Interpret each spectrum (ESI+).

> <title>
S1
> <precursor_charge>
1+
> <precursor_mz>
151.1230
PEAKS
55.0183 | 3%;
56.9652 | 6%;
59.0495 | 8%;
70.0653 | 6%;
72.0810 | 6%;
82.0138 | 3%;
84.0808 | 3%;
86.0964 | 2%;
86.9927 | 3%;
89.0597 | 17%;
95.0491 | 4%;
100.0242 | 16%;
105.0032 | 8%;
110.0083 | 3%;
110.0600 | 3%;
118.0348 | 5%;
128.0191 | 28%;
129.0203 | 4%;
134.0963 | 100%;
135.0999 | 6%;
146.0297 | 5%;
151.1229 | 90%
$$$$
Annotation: C9H15N2+; most likely C9H14N2 as [M+H]+. No structure assigned. This scan alone may not settle the call. Estimated probability 0.74. RT 0.5 min.
Fragment ions: m/z 70.0653 C4H8N+ (loss of C5H7N); m/z 72.0810 C4H10N+ (loss of C5H5N); m/z 134.0963 C9H12N+ (loss of NH3); m/z 151.1229 C9H15N2+ precursor

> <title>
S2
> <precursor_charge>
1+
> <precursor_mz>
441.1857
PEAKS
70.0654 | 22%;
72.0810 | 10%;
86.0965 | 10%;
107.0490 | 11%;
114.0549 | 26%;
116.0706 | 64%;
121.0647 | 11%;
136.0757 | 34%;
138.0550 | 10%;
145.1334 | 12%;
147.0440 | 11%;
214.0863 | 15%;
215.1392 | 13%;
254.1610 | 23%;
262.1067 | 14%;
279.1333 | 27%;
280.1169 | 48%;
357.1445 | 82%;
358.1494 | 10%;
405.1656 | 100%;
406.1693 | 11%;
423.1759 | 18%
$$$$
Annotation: C20H29N2O9+; most likely C20H28N2O9 as [M+H]+. No structure assigned. Estimated probability 0.79. RT 0.5 min.
Possible structures for C20H28N2O9 [M+H]+ (probability): O=C(CNC(Cc1ccc(O)cc1)C(=O)N1CCCC1C(=O)O)C(O)C(O)C(O)CO (in silico) (0.09); O=C(O)C1CCCN1C(=O)C(Cc1ccc(O)cc1)NCC1(O)OC(CO)C(O)C1O (in silico) (0.05); not listed (0.86)
Fragment ions: m/z 70.0654 C4H8N+; m/z 72.0810 C4H10N+; m/z 86.0965 C5H12N+; m/z 107.0490 C7H7O+; m/z 114.0549 C5H8NO2+; m/z 116.0706 C5H10NO2+; m/z 121.0647 C8H9O+; m/z 136.0757 C8H10NO+; m/z 138.0550 C7H8NO2+; m/z 145.1334 C7H17N2O+; m/z 147.0440 C9H7O2+; m/z 214.0863 C13H12NO2+; m/z 215.1392 C10H19N2O3+; m/z 262.1067 C14H16NO4+; m/z 279.1333 C14H19N2O4+; m/z 280.1169 C14H18NO5+; m/z 357.1445 C19H21N2O5+ (loss of CH8O4); m/z 405.1656 C20H25N2O7+ (loss of 2 H2O); m/z 423.1759 C20H27N2O8+ (loss of H2O)

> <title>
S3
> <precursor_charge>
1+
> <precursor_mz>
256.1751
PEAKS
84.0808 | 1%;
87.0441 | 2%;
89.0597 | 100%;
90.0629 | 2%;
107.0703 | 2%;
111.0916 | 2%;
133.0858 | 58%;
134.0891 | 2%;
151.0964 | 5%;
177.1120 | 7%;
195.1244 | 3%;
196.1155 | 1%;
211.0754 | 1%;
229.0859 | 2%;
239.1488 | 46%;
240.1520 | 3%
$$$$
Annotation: Likely pentaethylene glycol, OCCOCCOCCOCCOCCO or a close isomer (C10H22O6, [M+NH4]+). Likely class: Organooxygen compounds. Estimated probability 0.75. RT 0.5 min.
Possible structures for C10H22O6 [M+NH4]+ (probability): pentaethylene glycol, OCCOCCOCCOCCOCCO (0.46); not listed (0.54)
Fragment ions: m/z 89.0597 C4H9O2+; m/z 151.0964 C6H15O4+; m/z 177.1120 C8H17O4+ (loss of C2H9NO2); m/z 239.1488 C10H23O6+ (loss of NH3)

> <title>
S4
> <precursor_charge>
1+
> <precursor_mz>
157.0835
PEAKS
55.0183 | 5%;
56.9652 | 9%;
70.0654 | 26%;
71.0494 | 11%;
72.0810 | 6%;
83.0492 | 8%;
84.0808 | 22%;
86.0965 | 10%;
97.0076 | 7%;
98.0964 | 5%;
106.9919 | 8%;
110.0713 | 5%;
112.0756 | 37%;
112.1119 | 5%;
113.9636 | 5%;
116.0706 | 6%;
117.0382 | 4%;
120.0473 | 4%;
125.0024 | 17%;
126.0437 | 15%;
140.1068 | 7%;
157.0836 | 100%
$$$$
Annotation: Low-mass fragments fit 116.0706 C5H10NO2+, 112.0756 C6H10NO+, 110.0713 C5H8N3+, 84.0808 C5H10N+, 83.0492 C5H7O+. RT 0.5 min.

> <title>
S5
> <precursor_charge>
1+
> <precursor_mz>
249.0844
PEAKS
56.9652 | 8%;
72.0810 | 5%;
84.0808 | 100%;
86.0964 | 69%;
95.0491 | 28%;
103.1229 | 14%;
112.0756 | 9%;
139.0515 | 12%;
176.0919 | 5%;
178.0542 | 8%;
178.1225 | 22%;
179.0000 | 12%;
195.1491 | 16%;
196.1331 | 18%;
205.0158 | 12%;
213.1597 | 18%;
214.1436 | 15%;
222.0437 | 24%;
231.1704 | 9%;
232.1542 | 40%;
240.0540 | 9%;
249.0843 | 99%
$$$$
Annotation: Tentative composition C10H14N2NaO4+. Estimated probability 0.55. RT 0.5 min.
Possible structures for C10H14N2O4 [M+Na]+ (probability): 4-[4-(aminocarbonyl)piperidino]-4-oxobut-2-enoic acid, NC(=O)C1CCN(C(=O)C=CC(=O)O)CC1 (0.10); (3,4,5-trimethoxyphenyl)urea, COc1cc(NC(N)=O)cc(OC)c1OC (0.03); not listed (0.87)
Fragment ions: m/z 72.0810 C4H10N+; m/z 84.0808 C5H10N+; m/z 86.0964 C5H12N+; m/z 95.0491 C6H7O+; m/z 112.0756 C6H10NO+; m/z 249.0843 C10H14N2NaO4+ precursor

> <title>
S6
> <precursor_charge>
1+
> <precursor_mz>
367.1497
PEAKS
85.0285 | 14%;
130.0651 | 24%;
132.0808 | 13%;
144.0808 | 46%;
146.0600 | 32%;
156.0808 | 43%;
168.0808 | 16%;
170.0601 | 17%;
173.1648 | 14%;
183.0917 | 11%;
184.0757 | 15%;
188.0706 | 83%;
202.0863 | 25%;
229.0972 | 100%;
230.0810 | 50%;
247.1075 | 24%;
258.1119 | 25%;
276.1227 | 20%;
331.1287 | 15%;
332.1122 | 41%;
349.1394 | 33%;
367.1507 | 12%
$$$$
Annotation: Tentatively Tryptophan 2-C-mannoside, NC(Cc1c(C2OC(CO)C(O)C(O)C2O)[nH]c2ccccc12)C(=O)O (C17H22N2O7, [M+H]+). Estimated probability 0.51. RT 0.5 min.
Possible structures for C17H22N2O7 [M+H]+ (probability): Tryptophan 2-C-mannoside, NC(Cc1c(C2OC(CO)C(O)C(O)C2O)[nH]c2ccccc12)C(=O)O (0.51); 1-beta-D-Glucopyranosyl-L-tryptophan, NC(Cc1cn(C2OC(CO)C(O)C(O)C2O)c2ccccc12)C(=O)O (0.12); O=C(O)C1Cc2c([nH]c3ccccc23)C(C(O)C(O)C(O)C(O)CO)N1 (0.07); NC(Cc1c[nH]c2ccccc12)C(=O)OC1C(O)OC(CO)C(O)C1O (0.03); not listed (0.27)
Fragment ions: m/z 85.0285 C4H5O2+; m/z 130.0651 C9H8N+; m/z 132.0808 C9H10N+; m/z 144.0808 C10H10N+; m/z 146.0600 C9H8NO+; m/z 156.0808 C11H10N+; m/z 168.0808 C12H10N+; m/z 170.0601 C11H8NO+; m/z 183.0917 C12H11N2+; m/z 184.0757 C12H10NO+; m/z 188.0706 C11H10NO2+; m/z 202.0863 C12H12NO2+; m/z 229.0972 C13H13N2O2+; m/z 230.0810 C13H12NO3+; m/z 247.1075 C13H15N2O3+; m/z 258.1119 C15H16NO3+; m/z 276.1227 C15H18NO4+ (loss of C2H5NO3); m/z 331.1287 C17H19N2O5+ (loss of 2 H2O); m/z 332.1122 C17H18NO6+ (loss of H2O + NH3); m/z 349.1394 C17H21N2O6+ (loss of H2O); m/z 367.1507 C17H23N2O7+ precursor

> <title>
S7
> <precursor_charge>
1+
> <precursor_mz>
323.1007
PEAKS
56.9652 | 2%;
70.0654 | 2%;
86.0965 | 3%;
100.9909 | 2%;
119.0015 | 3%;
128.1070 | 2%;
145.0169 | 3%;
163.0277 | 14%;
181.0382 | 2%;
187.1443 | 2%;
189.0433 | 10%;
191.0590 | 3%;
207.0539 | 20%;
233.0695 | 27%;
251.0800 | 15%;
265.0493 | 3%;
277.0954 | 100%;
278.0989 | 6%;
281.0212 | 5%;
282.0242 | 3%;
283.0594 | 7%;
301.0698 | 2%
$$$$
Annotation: Reads as metal adduct ion. Estimated probability 0.51. RT 0.5 min.

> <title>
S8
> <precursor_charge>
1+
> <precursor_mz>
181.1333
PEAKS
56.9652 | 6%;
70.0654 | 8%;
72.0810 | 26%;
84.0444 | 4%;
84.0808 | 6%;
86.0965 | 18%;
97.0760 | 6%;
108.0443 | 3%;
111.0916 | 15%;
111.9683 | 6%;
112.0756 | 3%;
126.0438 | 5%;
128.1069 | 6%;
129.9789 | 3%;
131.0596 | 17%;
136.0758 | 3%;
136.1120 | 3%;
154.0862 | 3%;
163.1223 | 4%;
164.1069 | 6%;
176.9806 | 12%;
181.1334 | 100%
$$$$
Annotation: C10H17N2O+; most likely C10H16N2O as [M+H]+. No structure assigned. Estimated probability 0.82. RT 0.5 min.
Fragment ions: m/z 70.0654 C4H8N+; m/z 72.0810 C4H10N+; m/z 84.0444 C4H6NO+ (loss of C6H11N); m/z 84.0808 C5H10N+ (loss of C5H7NO); m/z 86.0965 C5H12N+ (loss of C5H5NO); m/z 97.0760 C5H9N2+ (loss of C5H8O); m/z 108.0443 C6H6NO+ (loss of C4H11N); m/z 111.0916 C6H11N2+ (loss of C4H6O); m/z 112.0756 C6H10NO+ (loss of C4H7N); m/z 128.1069 C7H14NO+ (loss of C3H3N); m/z 136.0758 C8H10NO+ (loss of C2H7N); m/z 136.1120 C9H14N+ (loss of CH3NO); m/z 163.1223 C10H15N2+ (loss of H2O); m/z 164.1069 C10H14NO+ (loss of NH3); m/z 181.1334 C10H17N2O+ precursor

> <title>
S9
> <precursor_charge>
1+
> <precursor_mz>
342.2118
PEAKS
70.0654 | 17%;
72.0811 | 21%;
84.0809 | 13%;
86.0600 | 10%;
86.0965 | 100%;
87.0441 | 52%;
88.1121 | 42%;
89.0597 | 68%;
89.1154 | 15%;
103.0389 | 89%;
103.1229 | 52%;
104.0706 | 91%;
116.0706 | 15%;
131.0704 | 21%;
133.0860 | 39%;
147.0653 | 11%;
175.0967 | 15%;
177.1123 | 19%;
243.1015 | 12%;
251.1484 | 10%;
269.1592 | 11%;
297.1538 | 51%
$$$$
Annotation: Tentative composition C14H32NO8+. This scan alone may not settle the call. Estimated probability 0.74. RT 0.6 min.
Fragment ions: m/z 87.0441 C4H7O2+; m/z 89.0597 C4H9O2+; m/z 103.0389 C4H7O3+; m/z 131.0704 C6H11O3+; m/z 147.0653 C6H11O4+; m/z 175.0967 C8H15O4+; m/z 177.1123 C8H17O4+; m/z 251.1484 C11H23O6+ (loss of C3H9NO2); m/z 269.1592 C11H25O7+ (loss of C3H7NO); m/z 297.1538 C12H25O8+ (loss of C2H7N)

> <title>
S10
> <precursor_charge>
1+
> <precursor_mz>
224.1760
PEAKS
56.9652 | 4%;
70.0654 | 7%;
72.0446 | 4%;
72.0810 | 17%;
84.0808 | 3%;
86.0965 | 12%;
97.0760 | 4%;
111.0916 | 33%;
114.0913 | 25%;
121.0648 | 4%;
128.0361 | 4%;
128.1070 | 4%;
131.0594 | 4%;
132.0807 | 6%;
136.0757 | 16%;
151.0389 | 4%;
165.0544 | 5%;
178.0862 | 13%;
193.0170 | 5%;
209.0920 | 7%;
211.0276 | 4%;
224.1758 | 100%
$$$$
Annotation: The ion is C12H22N3O+. This scan alone may not settle the call. Estimated probability 0.93. RT 0.6 min.
Fragment ions: m/z 70.0654 C4H8N+; m/z 72.0446 C3H6NO+; m/z 72.0810 C4H10N+; m/z 84.0808 C5H10N+; m/z 86.0965 C5H12N+; m/z 97.0760 C5H9N2+; m/z 111.0916 C6H11N2+; m/z 114.0913 C6H12NO+; m/z 121.0648 C8H9O+; m/z 128.1070 C7H14NO+ (loss of C5H8N2); m/z 132.0807 C9H10N+ (loss of C3H12N2O); m/z 136.0757 C8H10NO+ (loss of C4H12N2); m/z 224.1758 C12H22N3O+ precursor

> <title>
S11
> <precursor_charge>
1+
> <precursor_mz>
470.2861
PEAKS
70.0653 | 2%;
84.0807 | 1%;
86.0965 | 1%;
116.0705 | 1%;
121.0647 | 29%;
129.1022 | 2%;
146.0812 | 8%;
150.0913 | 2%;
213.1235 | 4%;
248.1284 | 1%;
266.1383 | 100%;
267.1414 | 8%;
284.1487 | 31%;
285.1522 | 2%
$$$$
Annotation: Low-mass fragments fit 146.0812 C6H12NO3+, 121.0647 C8H9O+. Ranked ion formulas (unconfirmed): C23H40N3O7+ (100% of fragment height). RT 0.6 min.

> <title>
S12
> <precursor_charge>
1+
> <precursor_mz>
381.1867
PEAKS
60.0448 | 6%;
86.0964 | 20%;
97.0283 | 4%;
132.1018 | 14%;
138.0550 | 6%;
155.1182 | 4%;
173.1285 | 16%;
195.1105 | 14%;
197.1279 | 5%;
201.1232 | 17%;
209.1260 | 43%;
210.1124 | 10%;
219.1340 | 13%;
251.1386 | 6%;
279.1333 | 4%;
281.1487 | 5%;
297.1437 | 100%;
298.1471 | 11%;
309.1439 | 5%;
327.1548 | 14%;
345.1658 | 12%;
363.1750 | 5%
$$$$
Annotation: C15H29N2O9+; most likely C15H28N2O9 as [M+H]+. No structure assigned. Estimated probability 0.89. RT 0.6 min.
Fragment ions: m/z 60.0448 C2H6NO+; m/z 86.0964 C5H12N+; m/z 97.0283 C5H5O2+; m/z 132.1018 C6H14NO2+; m/z 138.0550 C7H8NO2+; m/z 173.1285 C8H17N2O2+; m/z 197.1279 C10H17N2O2+; m/z 201.1232 C9H17N2O3+; m/z 219.1340 C9H19N2O4+; m/z 251.1386 C13H19N2O3+; m/z 279.1333 C14H19N2O4+; m/z 281.1487 C14H21N2O4+; m/z 297.1437 C14H21N2O5+ (loss of CH8O4); m/z 309.1439 C15H21N2O5+ (loss of H8O4); m/z 327.1548 C15H23N2O6+ (loss of 3 H2O); m/z 345.1658 C15H25N2O7+ (loss of 2 H2O); m/z 363.1750 C15H27N2O8+ (loss of H2O)

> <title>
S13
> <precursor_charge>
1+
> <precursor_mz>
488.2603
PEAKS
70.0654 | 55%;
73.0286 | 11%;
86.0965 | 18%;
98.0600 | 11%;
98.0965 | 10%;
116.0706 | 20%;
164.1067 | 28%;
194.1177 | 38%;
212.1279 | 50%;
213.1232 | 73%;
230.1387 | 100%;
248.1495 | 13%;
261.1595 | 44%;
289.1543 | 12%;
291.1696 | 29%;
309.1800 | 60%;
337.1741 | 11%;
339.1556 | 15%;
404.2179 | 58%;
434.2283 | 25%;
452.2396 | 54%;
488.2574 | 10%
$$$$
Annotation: C22H38N3O9+; most likely C22H37N3O9 as [M+H]+. No structure assigned. Estimated probability 0.83. RT 0.6 min.
Possible structures for C22H37N3O9 [M+H]+ (probability): CC(C)CC(NCC(=O)C(O)C(O)C(O)CO)C(=O)N1CCCC1C(=O)N1CCCC1C(=O)O (in silico) (0.09); CCC(C)C(NCC(=O)C(O)C(O)C(O)CO)C(=O)N1CCCC1C(=O)N1CCCC1C(=O)O (in silico) (0.05); not listed (0.86)
Fragment ions: m/z 70.0654 C4H8N+; m/z 73.0286 C3H5O2+; m/z 86.0965 C5H12N+; m/z 98.0600 C5H8NO+; m/z 98.0965 C6H12N+; m/z 116.0706 C5H10NO2+; m/z 164.1067 C10H14NO+; m/z 194.1177 C11H16NO2+; m/z 212.1279 C11H18NO3+; m/z 213.1232 C10H17N2O3+; m/z 230.1387 C11H20NO4+; m/z 248.1495 C11H22NO5+; m/z 261.1595 C15H21N2O2+; m/z 291.1696 C16H23N2O3+; m/z 309.1800 C16H25N2O4+; m/z 337.1741 C17H25N2O5+; m/z 339.1556 C16H23N2O6+; m/z 404.2179 C21H30N3O5+ (loss of CH8O4); m/z 434.2283 C22H32N3O6+ (loss of 3 H2O); m/z 452.2396 C22H34N3O7+ (loss of 2 H2O); m/z 488.2574 C22H38N3O9+ precursor

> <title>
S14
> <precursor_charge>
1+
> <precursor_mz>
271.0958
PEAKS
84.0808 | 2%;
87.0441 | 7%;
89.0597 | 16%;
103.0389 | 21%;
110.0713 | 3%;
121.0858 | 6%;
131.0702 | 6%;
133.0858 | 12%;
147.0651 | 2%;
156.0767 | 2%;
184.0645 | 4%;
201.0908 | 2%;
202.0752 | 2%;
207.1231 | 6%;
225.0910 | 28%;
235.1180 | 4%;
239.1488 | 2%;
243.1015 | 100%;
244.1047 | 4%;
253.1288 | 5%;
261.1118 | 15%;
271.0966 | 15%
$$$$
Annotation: Precursor loses CO to 243.1015, CH2O2 to 225.0910. Ranked ion formulas (unconfirmed): C16H15O4+ (65% of fragment height); C8H19N2O6S+ (65% of fragment height). The first would be C16H14O4 as [M+H]+. Under C16H15O4+: peaks explained: 243.1015 C15H15O3+, 225.0910 C15H13O2+, 103.0389 C4H7O3+, 87.0441 C4H7O2+. RT 0.6 min.

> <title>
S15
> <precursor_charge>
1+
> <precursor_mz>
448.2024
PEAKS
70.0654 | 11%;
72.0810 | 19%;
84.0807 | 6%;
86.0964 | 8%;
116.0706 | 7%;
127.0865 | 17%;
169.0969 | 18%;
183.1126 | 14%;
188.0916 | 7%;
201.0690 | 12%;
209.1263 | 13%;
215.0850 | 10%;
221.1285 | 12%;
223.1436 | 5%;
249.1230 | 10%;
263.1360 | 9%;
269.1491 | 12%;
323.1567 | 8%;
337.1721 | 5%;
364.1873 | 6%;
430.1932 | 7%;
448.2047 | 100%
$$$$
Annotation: Precursor loses H2O to 430.1932. Low-mass fragments fit 169.0969 C8H13N2O2+, 127.0865 C6H11N2O+, 116.0706 C5H10NO2+, 86.0964 C5H12N+, 84.0807 C5H10N+, 72.0810 C4H10N+, 70.0654 C4H8N+. Ranked ion formulas (unconfirmed): C17H30N5O9+ (96% of fragment height). RT 0.6 min.

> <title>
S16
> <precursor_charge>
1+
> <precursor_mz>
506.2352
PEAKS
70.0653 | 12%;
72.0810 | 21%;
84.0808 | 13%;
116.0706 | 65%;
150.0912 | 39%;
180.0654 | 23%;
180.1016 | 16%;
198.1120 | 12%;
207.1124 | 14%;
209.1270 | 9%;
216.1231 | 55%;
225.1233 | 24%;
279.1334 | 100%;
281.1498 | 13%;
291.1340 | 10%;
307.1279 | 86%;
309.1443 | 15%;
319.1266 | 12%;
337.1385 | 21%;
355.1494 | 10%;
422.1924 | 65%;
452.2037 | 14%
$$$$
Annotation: Precursor loses 3 H2O to 452.2037. Low-mass fragments fit 150.0912 C9H12NO+, 116.0706 C5H10NO2+, 84.0808 C5H10N+, 72.0810 C4H10N+, 70.0653 C4H8N+. RT 0.6 min.

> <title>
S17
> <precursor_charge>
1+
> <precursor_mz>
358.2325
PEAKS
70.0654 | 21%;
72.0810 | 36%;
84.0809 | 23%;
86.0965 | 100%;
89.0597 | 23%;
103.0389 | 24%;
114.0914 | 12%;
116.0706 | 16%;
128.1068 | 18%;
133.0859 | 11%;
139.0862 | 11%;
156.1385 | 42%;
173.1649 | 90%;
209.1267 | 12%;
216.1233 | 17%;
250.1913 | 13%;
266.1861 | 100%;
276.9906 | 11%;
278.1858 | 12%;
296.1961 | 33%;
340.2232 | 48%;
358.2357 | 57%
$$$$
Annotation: Precursor loses H2O to 340.2232. Ranked ion formulas (unconfirmed): C17H32N3O5+ (94% of fragment height). The first would be C17H31N3O5 as [M+H]+. Under C17H32N3O5+: main product ions: 340.2232 C17H30N3O4+, 296.1961 C15H26N3O3+, 278.1858 C15H24N3O2+, 266.1861 C14H24N3O2+, 250.1913 C14H24N3O+, 216.1233 C10H18NO4+, 173.1649 C9H21N2O+, 156.1385 C9H18NO+, 139.0862 C7H11N2O+, 128.1068 C7H14NO+, 116.0706 C5H10NO2+, 114.0914 C6H12NO+, 103.0389 C4H7O3+, 86.0965 C5H12N+, 84.0809 C5H10N+, 72.0810 C4H10N+, 70.0654 C4H8N+. RT 0.6 min.

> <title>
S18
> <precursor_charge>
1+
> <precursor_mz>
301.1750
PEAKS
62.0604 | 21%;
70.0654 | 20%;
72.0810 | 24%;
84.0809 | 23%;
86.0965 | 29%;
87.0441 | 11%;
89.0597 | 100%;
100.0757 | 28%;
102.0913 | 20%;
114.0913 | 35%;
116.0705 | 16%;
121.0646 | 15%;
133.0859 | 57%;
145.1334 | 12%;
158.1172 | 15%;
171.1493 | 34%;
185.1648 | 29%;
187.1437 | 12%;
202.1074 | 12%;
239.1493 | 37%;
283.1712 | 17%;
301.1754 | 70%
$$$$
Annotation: Tentative composition C14H25N2O5+. This scan alone may not settle the call. Estimated probability 0.77. RT 0.6 min.
Fragment ions: m/z 62.0604 C2H8NO+; m/z 70.0654 C4H8N+; m/z 72.0810 C4H10N+; m/z 84.0809 C5H10N+; m/z 86.0965 C5H12N+; m/z 87.0441 C4H7O2+; m/z 89.0597 C4H9O2+; m/z 100.0757 C5H10NO+; m/z 102.0913 C5H12NO+; m/z 114.0913 C6H12NO+; m/z 116.0705 C5H10NO2+; m/z 121.0646 C8H9O+; m/z 145.1334 C7H17N2O+; m/z 158.1172 C8H16NO2+; m/z 171.1493 C9H19N2O+; m/z 185.1648 C10H21N2O+; m/z 187.1437 C9H19N2O2+; m/z 202.1074 C9H16NO4+ (loss of C5H9NO); m/z 301.1754 C14H25N2O5+ precursor

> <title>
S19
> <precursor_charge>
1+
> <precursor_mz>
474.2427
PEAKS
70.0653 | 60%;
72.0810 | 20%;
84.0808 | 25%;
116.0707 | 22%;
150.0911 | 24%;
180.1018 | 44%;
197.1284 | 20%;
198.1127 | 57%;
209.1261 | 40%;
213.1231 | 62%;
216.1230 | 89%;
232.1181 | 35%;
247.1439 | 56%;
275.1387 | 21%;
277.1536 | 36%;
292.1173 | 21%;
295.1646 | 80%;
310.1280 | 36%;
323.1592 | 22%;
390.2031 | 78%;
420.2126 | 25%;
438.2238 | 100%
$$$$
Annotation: C21H36N3O9+; most likely C21H35N3O9 as [M+H]+. No structure assigned. Estimated probability 0.83. RT 0.6 min.
Possible structures for C21H35N3O9 [M+H]+ (probability): CC(C)C(NCC(=O)C(O)C(O)C(O)CO)C(=O)N1CCCC1C(=O)N1CCCC1C(=O)O (in silico) (0.21); not listed (0.79)
Fragment ions: m/z 70.0653 C4H8N+; m/z 72.0810 C4H10N+; m/z 84.0808 C5H10N+; m/z 116.0707 C5H10NO2+; m/z 150.0911 C9H12NO+; m/z 180.1018 C10H14NO2+; m/z 197.1284 C10H17N2O2+; m/z 198.1127 C10H16NO3+; m/z 213.1231 C10H17N2O3+; m/z 216.1230 C10H18NO4+; m/z 232.1181 C10H18NO5+; m/z 247.1439 C14H19N2O2+; m/z 277.1536 C15H21N2O3+; m/z 295.1646 C15H23N2O4+; m/z 310.1280 C15H20NO6+; m/z 323.1592 C16H23N2O5+; m/z 390.2031 C20H28N3O5+ (loss of CH8O4); m/z 420.2126 C21H30N3O6+ (loss of 3 H2O); m/z 438.2238 C21H32N3O7+ (loss of 2 H2O)

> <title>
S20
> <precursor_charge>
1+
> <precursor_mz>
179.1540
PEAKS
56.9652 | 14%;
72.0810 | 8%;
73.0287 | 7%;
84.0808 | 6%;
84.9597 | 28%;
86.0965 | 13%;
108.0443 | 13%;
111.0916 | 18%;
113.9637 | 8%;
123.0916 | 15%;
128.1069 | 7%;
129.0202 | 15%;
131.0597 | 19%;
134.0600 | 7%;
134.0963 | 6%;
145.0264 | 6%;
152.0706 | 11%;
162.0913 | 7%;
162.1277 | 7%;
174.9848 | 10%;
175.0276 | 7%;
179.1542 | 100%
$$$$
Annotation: Tentative composition C11H19N2+. RT 0.6 min.

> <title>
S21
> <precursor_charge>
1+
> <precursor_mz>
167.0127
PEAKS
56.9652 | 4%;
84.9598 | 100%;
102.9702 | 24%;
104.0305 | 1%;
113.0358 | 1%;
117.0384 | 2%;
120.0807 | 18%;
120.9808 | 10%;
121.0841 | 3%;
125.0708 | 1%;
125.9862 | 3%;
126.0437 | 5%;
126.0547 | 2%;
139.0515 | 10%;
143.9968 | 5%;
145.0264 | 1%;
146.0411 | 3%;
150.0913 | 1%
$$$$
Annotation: Reads as calcium adduct ion (CaC5H7N2O2+). Estimated probability 0.86. RT 0.6 min.

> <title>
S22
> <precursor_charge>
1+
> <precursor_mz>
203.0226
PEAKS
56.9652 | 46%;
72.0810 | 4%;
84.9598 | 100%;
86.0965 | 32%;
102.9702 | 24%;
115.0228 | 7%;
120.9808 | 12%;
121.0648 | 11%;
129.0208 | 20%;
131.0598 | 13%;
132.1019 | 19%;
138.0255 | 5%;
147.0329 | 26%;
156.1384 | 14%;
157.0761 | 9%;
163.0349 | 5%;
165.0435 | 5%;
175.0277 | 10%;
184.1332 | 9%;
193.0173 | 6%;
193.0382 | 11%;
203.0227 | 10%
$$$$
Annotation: Reads as calcium adduct ion (CaC6H11O5+). Estimated probability 0.56. RT 0.6 min.

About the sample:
Organism: Homo sapiens
MS platform: Q Exactive
Study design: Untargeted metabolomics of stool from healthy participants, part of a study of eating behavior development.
Extract: ethanol-water (9:1)
Material: stool
Method: C18 RP-UHPLC, Q Exactive, positive mode
Clinical group: healthy
Dataset: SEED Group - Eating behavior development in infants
